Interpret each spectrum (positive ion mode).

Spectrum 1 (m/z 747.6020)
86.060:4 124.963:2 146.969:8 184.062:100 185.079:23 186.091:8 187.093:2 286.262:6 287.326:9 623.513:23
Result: Tentatively the lipid SM 36:1;O3 (C41H83N2O7P, [M+H]+). A better scan would help confirm this. Retention 26.0 min.
Peaks: 86.060: C4H8NO+; 184.062: C11H8N2O+•; 186.091: C12H12NO+; 623.513: C38H72O4P+

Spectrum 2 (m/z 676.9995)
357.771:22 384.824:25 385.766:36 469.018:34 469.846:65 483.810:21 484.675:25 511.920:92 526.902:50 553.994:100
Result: Reads as inorganic or metal-containing ion. Retention 25.9 min.

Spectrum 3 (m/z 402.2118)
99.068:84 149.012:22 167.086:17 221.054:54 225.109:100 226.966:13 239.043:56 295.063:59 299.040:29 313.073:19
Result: Reads as siloxane background ion. A better scan would help confirm this. Retention 25.9 min.

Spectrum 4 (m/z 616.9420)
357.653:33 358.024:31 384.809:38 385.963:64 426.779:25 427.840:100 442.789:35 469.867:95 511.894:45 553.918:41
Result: Reads as inorganic or metal-containing ion. Retention 25.9 min.

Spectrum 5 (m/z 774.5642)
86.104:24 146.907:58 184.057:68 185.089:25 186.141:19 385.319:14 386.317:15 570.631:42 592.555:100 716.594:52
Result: Tentatively the lipid PS 36:0 (C42H82NO10P, [M+H-H2O]+). Retention 25.9 min.

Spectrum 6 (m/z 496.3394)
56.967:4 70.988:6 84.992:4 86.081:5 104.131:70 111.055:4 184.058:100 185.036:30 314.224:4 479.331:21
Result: Ion formula probably C24H51NO7P+. Retention 26.0 min.

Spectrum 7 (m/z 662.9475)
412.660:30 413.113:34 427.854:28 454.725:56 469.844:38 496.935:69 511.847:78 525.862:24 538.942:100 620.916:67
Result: Reads as inorganic or metal-containing ion. Retention 25.9 min.

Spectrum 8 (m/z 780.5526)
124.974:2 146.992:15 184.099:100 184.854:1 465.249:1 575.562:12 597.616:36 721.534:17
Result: Likely CCCCCCCCC=CCCCCCCCC(=O)OCC(COP(=O)(O)OCCNC)OC(=O)CCCCCCCC=CCCCCCCCC or a close isomer (C42H80NO8P, [M+Na]+). This ion alone may not settle the call. Retention 25.9 min.

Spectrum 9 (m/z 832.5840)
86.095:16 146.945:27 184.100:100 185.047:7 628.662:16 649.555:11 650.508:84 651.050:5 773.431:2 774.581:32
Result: Ion formula C46H84NNaO8P+; adduct and structure open. A better scan would help confirm this. Retention 25.9 min.

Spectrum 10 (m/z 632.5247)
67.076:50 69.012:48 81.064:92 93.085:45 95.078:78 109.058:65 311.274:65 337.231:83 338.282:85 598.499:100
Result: Ion formula probably C39H70NO5+. A better scan would help confirm this. Some main peaks are unassigned, so the spectrum may be mixed. Retention 26.0 min.

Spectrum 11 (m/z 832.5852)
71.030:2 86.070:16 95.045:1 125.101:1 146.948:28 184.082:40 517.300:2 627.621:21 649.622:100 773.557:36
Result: Ion formula probably C48H83NO8P+. Retention 25.9 min.

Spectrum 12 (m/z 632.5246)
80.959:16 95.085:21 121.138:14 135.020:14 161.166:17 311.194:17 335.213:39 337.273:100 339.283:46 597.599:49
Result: Ion formula probably C39H70NO5+. Retention 25.9 min.

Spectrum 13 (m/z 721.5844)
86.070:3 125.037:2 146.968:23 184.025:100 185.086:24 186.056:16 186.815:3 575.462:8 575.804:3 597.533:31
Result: Ion formula probably C39H82N2O7P+. A better scan would help confirm this. Retention 25.9 min.

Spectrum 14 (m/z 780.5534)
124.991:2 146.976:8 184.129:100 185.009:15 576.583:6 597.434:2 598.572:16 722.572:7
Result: Ion formula probably C42H80NNaO8P+. This ion alone may not settle the call. Retention 25.9 min.

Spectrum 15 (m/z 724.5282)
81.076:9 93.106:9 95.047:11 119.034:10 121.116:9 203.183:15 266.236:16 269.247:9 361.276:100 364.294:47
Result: Ion formula C41H75NO7P+; adduct and structure open. Class: Glycerophospholipids. A better scan would help confirm this. Retention 25.9 min.
Peaks: 119.034: C4H7O4+; 269.247: C17H33O2+; 361.276: C26H35N+•

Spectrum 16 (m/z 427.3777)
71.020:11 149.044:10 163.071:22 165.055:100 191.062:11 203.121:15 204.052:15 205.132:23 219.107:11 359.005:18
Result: Ion formula C26H51O4+; adduct and structure open. A better scan would help confirm this. Some main peaks are unassigned, so the spectrum may be mixed. Retention 25.9 min.

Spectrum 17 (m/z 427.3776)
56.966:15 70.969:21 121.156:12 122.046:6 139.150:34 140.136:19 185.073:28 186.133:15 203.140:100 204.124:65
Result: Ion formula C26H51O4+; adduct and structure open. A better scan would help confirm this. Some main peaks are unassigned, so the spectrum may be mixed. Retention 25.9 min.

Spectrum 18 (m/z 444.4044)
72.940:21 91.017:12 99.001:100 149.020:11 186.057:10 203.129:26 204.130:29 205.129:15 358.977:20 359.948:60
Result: Ion formula probably C26H54NO4+. Some main peaks are unassigned, so the spectrum may be mixed. Retention 25.9 min.

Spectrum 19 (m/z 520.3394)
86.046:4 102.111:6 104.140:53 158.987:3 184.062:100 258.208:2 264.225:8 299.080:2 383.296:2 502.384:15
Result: Ion formula probably C26H51NO7P+. A better scan would help confirm this. Retention 26.0 min.

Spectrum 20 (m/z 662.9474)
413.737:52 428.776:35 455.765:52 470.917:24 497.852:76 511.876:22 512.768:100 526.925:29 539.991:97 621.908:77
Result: Reads as inorganic or metal-containing ion. Retention 25.9 min.

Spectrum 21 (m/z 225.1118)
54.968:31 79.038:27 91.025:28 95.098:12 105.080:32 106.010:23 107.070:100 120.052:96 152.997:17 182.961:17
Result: Ion formula probably C12H17O4+. A better scan would help confirm this. Some main peaks are unassigned, so the spectrum may be mixed. Retention 25.9 min.

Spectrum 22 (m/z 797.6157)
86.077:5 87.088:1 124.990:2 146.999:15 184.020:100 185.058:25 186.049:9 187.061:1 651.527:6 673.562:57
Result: Ion formula probably C45H86N2O7P+. A better scan would help confirm this. Retention 25.9 min.

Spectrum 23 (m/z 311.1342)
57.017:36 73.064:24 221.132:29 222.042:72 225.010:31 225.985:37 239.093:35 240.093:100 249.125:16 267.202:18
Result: Reads as siloxane background ion. A better scan would help confirm this. Retention 25.9 min.

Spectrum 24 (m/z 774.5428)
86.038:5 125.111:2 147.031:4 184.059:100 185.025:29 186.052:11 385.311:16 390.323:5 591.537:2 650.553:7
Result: Ion formula probably C45H77NO7P+. A better scan would help confirm this. Retention 25.9 min.
Peaks: 184.059: C8H10NO4+; 186.052: C4H13NO5P+

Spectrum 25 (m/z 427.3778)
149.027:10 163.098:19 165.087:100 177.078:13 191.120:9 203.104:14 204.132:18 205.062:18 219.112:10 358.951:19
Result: Ion formula C26H51O4+; adduct and structure open. A better scan would help confirm this. Some main peaks are unassigned, so the spectrum may be mixed. Retention 25.9 min.

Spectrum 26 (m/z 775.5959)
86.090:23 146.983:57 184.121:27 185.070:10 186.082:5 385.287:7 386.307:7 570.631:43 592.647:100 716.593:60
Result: Ion formula probably C42H84N2O8P+. Retention 26.0 min.

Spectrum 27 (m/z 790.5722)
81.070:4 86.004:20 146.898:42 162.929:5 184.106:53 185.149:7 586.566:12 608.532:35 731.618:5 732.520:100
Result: Ion formula probably C44H82NNaO7P+. A better scan would help confirm this. Some main peaks are unassigned, so the spectrum may be mixed. Retention 25.9 min.

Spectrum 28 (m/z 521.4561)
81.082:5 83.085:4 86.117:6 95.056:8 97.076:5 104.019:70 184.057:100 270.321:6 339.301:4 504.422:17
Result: Ion formula C33H61O4+; adduct and structure open. A better scan would help confirm this. Some main peaks are unassigned, so the spectrum may be mixed. Retention 25.9 min.

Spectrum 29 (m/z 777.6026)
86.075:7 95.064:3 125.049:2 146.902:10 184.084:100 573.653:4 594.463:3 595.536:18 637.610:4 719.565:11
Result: [M+NH4]+ of C42H80NO8P; a weak lead is CCCCCCCCC=CCCCCCCCC(=O)OCC(COP(=O)(O)OCCNC)OC(=O)CCCCCCCC=CCCCCCCCC or something close to it. The selected precursor is its M+2 isotope peak. Retention 25.9 min.

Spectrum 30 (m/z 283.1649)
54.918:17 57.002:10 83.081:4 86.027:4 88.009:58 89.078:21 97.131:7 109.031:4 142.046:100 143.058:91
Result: Ion formula probably C14H23N2O4+. A better scan would help confirm this. Some main peaks are unassigned, so the spectrum may be mixed. Retention 25.9 min.

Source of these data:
Organism: Homo sapiens
Instrument: Orbitrap Eclipse
Run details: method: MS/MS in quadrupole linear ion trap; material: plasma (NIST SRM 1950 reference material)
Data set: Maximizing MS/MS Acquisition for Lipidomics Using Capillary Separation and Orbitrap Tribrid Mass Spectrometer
